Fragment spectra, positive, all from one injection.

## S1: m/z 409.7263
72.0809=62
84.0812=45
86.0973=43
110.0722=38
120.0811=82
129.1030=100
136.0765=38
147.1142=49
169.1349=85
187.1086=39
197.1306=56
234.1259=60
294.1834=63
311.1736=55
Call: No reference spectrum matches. No formula scored well. By mass alone: 86.0973 C5H12N+, 84.0812 C5H10N+, 72.0809 C4H10N+. Eluted at 4.0 min.

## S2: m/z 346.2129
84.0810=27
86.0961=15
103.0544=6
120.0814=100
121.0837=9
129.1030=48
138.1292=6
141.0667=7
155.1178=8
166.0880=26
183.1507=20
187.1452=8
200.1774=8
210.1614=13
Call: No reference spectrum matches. Tentative formulas, best first: C19H28N3O3+ (90% of fragment height). By mass alone: 138.1292 C9H16N+, 86.0961 C5H12N+, 84.0810 C5H10N+. Eluted at 4.1 min.

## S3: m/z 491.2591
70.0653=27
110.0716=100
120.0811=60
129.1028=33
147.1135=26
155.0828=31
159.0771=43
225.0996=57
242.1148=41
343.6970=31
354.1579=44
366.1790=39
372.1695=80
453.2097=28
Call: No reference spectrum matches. No formula scored well. By mass alone: 70.0653 C4H8N+. Eluted at 3.9 min.

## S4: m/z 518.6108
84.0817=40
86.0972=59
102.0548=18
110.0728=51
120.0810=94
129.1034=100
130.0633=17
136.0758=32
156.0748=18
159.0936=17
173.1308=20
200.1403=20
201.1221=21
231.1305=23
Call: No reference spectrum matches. No formula scored well. By mass alone: 102.0548 C4H8NO2+, 86.0972 C5H12N+, 84.0817 C5H10N+. Eluted at 4.3 min.

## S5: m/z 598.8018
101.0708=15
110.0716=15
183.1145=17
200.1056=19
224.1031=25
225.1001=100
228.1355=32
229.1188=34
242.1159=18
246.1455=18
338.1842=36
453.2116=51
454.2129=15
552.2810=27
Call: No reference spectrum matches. No formula scored well. By mass alone: 101.0708 C4H9N2O+. Eluted at 4.0 min.

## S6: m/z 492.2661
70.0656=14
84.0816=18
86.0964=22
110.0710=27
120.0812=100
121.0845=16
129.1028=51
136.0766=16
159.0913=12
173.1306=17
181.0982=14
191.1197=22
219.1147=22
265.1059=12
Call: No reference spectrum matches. No formula scored well. By mass alone: 86.0964 C5H12N+, 84.0816 C5H10N+, 70.0656 C4H8N+. Eluted at 4.2 min.

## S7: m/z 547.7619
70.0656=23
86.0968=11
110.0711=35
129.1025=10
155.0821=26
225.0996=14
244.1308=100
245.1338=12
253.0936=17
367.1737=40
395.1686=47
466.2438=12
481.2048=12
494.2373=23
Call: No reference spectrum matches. No formula scored well. By mass alone: 86.0968 C5H12N+, 70.0656 C4H8N+. Eluted at 3.9 min.

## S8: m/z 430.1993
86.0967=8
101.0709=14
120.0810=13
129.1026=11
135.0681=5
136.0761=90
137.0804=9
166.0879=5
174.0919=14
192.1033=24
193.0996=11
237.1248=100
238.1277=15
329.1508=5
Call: [M+H]+ of C22H27N3O6; a weak lead is Thr-Tyr-Phe, CC(O)C(N)C(=O)NC(Cc1ccc(O)cc1)C(=O)NC(Cc1ccccc1)C(=O)O or something close to it. Confidence 0.66. Eluted at 4.1 min.
Ranked candidates for C22H27N3O6 [M+H]+: Thr-Tyr-Phe, CC(O)C(N)C(=O)NC(Cc1ccc(O)cc1)C(=O)NC(Cc1ccccc1)C(=O)O (0.66); something else (0.34)
Peaks: 329.1508 = C18H21N2O4+; 193.0996 = C15H13+; 192.1033 = C11H14NO2+; 174.0919 = C11H12NO+; 166.0879 = C9H12NO2+; 136.0761 = C8H10NO+; 129.1026 = C6H13N2O+; 120.0810 = C8H10N+; 101.0709 = C4H9N2O+; 86.0967 = C5H12N+

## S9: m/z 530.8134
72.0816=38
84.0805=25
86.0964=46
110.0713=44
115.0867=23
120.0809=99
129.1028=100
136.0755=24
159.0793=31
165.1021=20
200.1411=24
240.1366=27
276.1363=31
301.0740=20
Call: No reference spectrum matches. No formula scored well. By mass alone: 115.0867 C5H11N2O+, 86.0964 C5H12N+, 84.0805 C5H10N+, 72.0816 C4H10N+. Eluted at 4.2 min.

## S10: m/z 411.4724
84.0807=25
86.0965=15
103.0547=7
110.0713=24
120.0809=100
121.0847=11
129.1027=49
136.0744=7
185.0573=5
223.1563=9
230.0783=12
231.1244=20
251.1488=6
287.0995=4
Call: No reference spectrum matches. No formula scored well. By mass alone: 86.0965 C5H12N+, 84.0807 C5H10N+. Eluted at 4.1 min.

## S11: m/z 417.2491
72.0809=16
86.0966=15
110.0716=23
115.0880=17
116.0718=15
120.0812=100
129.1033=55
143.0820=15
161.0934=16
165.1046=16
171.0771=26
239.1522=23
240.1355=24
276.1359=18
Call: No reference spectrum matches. No formula scored well. By mass alone: 116.0718 C5H10NO2+, 115.0880 C5H11N2O+, 86.0966 C5H12N+, 72.0809 C4H10N+. Eluted at 3.9 min.

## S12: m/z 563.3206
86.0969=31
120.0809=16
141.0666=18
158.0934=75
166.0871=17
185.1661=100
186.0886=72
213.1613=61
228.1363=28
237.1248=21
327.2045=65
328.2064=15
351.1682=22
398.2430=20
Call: Ion C27H43N6O7+, likely [M+H]+ of C27H42N6O7; structure open. Confidence 0.87. Eluted at 4.2 min.
Peaks: 351.1682 = C16H23N4O5+; 185.1661 = C10H21N2O+; 166.0871 = C9H12NO2+; 141.0666 = C6H9N2O2+; 120.0809 = C8H10N+; 86.0969 = C5H12N+

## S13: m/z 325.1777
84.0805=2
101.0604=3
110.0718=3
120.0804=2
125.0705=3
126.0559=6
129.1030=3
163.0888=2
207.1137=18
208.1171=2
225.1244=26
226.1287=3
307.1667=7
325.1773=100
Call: Best ion formula, uncertain: C16H25N2O5+. This scan alone may not settle the call. Confidence 0.51. Eluted at 3.9 min.
Peaks: 325.1773 = precursor; 307.1667 = C16H23N2O4+ (H2O lost); 225.1244 = C11H17N2O3+; 207.1137 = C11H15N2O2+; 129.1030 = C6H13N2O+; 126.0559 = C6H8NO2+; 125.0705 = C6H9N2O+; 120.0804 = C8H10N+; 101.0604 = C5H9O2+; 84.0805 = C5H10N+

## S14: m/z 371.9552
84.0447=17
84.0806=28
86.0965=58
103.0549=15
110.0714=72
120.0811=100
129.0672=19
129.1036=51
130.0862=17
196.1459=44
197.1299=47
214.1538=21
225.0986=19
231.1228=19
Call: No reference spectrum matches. No formula scored well. By mass alone: 129.1036 C6H13N2O+, 86.0965 C5H12N+, 84.0806 C5H10N+. Eluted at 4.1 min.

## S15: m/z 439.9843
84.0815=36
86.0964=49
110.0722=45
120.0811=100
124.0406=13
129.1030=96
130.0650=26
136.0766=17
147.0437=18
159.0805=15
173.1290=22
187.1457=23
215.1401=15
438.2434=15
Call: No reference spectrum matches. No formula scored well. By mass alone: 120.0811 C8H10N+, 86.0964 C5H12N+, 84.0815 C5H10N+. Eluted at 4.3 min.

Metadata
Source: Rattus norvegicus
Mass spectrometer: impact
Material: cecal content
Method: C18 reversed-phase UHPLC, positive mode, Bruker maXis Impact
MassIVE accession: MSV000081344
